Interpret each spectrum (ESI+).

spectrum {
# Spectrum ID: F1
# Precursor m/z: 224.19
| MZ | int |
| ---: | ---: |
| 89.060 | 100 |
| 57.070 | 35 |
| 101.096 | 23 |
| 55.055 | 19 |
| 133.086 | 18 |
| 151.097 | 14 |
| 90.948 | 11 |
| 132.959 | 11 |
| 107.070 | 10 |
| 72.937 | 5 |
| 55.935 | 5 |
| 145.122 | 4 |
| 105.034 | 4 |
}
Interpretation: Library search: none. No confident formula. It comes off at 17.8 min.

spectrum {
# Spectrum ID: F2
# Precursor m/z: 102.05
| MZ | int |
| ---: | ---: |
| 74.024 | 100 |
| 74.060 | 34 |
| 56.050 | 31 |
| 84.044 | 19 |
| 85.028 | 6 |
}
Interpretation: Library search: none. No confident formula. It comes off at 17.8 min.

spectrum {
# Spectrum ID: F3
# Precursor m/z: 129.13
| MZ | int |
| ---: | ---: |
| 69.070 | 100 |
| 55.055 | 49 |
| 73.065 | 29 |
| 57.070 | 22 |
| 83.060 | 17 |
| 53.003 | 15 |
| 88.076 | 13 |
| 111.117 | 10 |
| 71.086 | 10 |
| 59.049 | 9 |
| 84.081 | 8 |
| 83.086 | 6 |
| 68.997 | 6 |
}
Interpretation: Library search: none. No confident formula. It comes off at 17.7 min.

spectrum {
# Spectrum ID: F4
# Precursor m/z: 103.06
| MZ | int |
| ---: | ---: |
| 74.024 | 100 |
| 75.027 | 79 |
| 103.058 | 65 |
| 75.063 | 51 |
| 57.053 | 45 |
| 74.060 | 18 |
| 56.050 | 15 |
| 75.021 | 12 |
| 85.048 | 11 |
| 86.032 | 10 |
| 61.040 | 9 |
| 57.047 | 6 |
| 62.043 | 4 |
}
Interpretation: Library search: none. No confident formula. It comes off at 17.7 min.

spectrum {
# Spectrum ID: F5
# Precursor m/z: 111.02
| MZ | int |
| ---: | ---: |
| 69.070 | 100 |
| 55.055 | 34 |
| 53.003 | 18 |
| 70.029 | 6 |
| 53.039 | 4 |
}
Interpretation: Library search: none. No confident formula. It comes off at 17.8 min.

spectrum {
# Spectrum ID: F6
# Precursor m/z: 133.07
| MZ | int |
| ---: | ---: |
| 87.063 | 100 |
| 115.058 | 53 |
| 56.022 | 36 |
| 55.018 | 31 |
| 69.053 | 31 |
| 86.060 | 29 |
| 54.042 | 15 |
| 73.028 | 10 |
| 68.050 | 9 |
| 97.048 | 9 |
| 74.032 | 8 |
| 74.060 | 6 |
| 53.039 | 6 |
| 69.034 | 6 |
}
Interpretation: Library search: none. No confident formula. It comes off at 17.9 min.

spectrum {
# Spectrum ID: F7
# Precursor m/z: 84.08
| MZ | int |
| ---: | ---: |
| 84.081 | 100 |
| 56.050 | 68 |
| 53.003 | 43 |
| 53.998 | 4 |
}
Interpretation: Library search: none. No confident formula. Fragments with one fitting formula: 56.050 C3H6N+. It comes off at 17.8 min.

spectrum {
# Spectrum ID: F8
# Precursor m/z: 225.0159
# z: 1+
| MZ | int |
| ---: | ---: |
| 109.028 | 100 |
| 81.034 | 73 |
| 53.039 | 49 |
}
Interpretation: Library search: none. No confident formula. Fragments with one fitting formula: 81.034 C5H5O+, 53.039 C4H5+. It comes off at 17.7 min.

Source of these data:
Acquired on: Q Exactive
Method: MS/MS fragmentation, positive mode
Run type: standard
Material: metabolite standard mixture 3 (sugars, organic acids, phosphates, nucleotides)
Title: Glasgow Polyomics Metabolite Standards (mainly amino acid, sugar, nucleotide, and TCA cycle metabolism) measured with pHILIC and HILIC gradients
